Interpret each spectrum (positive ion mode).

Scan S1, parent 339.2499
339.2502:100[precursor] 180.1017:4 321.2584:3 95.0855:2[C7H11+] 81.0700:2[C6H9+] 109.1012:1[C8H13+] 69.0700:1[C5H9+] 107.0858:1[C8H11+] 159.1169:1[C12H15+] 135.1165:1[C10H15+] 121.1008:1 322.2593:1 119.0852:1[C9H11+] 133.1008:1[C10H13+]
ID: Composition C18H36NaO4+; not identified further. Another ion of the same compound would help confirm this. Eluted at 270 s.

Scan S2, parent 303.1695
180.1019:100[C10H14NO2+] 124.0757:24[C7H10NO+] 165.1638:12 181.1060:10 95.0856:8[C7H11+] 189.1639:8[C14H21+] 91.0542:7[C7H7+] 81.0700:7[C6H9+] 109.1012:6[C8H13+] 207.1740:5[C14H23O+ loss of C3N2O2] 303.1681:5[precursor] 133.1013:4[C10H13+] 69.0702:4 212.2365:3
ID: Ion formula probably C17H23N2O3+. Eluted at 270 s.

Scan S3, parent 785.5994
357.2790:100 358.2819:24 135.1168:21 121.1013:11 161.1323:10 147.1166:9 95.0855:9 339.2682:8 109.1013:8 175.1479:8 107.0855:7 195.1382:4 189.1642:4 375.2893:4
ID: Small ions: 161.1323 C12H17+, 147.1166 C11H15+, 135.1168 C10H15+, 109.1013 C8H13+, 107.0855 C8H11+, 95.0855 C7H11+. Eluted at 273 s.

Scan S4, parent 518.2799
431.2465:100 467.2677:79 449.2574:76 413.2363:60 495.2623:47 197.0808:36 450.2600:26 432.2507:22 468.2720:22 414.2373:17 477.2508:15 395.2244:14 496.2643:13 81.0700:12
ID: Small ions: 81.0700 C6H9+. Eluted at 273 s.

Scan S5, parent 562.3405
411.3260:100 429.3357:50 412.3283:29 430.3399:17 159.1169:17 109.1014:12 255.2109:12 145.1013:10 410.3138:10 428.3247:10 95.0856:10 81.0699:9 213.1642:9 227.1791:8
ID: Likely formula C28H48O8S ([M+NH4]+, ion C28H52NO8S+). Eluted at 272 s.

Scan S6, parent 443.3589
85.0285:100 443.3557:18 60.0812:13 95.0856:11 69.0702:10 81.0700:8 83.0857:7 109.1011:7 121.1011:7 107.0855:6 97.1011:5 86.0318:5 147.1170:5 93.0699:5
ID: Tentative formulas, best first: C23H47N4O4+ 0.25. Small ions: 147.1170 C11H15+, 109.1011 C8H13+, 107.0855 C8H11+, 97.1011 C7H13+, 95.0856 C7H11+, 93.0699 C7H9+, 85.0285 C4H5O2+, 83.0857 C6H11+, 81.0700 C6H9+, 69.0702 C5H9+, 60.0812 C3H10N+. Eluted at 273 s.

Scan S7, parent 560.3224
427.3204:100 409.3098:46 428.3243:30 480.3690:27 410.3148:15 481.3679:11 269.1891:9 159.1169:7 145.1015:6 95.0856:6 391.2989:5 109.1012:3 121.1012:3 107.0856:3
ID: Composition C28H50NO8S+; not identified further. Eluted at 274 s.

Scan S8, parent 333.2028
333.2030:100[precursor] 128.1071:21 309.6674:11 315.1943:11[C18H28NaO3+ loss of H2O] 249.1840:10 231.0472:7 81.0699:7[C6H9+] 281.2101:7 310.1697:7 95.0854:6[C7H11+] 57.0703:6[C4H9+] 109.1012:6[C8H13+] 121.1010:5 107.0853:4[C8H11+]
ID: Ion formula probably C18H30NaO4+. This scan alone may not settle the call. Eluted at 274 s.

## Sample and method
Species: Mus musculus
Mass spectrometer: Q Exactive
Study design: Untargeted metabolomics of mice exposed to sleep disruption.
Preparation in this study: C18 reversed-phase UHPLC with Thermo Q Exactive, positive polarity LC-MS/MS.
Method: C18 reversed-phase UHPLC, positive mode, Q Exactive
Treatment: sleep disruption (group not specified)
Strain: C57BL/6N
Project: ONR MouseStudy
Keywords: Sleep disruption
